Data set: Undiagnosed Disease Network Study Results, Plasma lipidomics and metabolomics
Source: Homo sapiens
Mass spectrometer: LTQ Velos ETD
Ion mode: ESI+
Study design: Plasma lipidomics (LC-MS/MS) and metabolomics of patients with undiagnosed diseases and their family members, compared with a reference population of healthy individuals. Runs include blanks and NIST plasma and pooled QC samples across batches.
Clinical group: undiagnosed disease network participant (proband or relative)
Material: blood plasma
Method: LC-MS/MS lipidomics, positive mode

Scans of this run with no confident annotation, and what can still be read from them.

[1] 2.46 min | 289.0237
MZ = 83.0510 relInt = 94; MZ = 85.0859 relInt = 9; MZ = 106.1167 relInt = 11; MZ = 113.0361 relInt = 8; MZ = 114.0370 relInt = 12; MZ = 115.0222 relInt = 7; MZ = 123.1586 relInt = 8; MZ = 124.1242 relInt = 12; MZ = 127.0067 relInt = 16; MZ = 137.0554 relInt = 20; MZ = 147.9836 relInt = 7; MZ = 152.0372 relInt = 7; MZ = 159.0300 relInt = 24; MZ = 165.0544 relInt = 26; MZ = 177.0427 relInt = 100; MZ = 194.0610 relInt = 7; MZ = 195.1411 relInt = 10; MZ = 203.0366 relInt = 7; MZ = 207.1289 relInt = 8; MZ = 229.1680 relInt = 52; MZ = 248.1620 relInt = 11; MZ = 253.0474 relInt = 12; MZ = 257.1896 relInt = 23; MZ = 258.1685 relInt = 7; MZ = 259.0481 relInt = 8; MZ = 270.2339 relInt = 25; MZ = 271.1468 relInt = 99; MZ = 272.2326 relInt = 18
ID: The ion is C7H15O8P2+. This scan alone may not settle the call. Some main peaks are unassigned, so the spectrum may be mixed.

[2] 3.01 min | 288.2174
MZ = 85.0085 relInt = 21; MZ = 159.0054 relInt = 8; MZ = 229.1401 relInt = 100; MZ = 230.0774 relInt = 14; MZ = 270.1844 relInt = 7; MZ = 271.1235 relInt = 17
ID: Best ion formula, uncertain: C15H30NO4+. Some main peaks are unassigned, so the spectrum may be mixed.

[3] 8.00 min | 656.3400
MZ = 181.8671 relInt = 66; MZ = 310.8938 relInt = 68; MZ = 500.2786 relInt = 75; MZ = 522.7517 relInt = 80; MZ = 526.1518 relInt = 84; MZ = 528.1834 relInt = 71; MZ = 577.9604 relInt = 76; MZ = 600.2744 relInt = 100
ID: Best ion formula, uncertain: C33H54NO8P2+. What was isolated is the M+2 isotope of that ion.
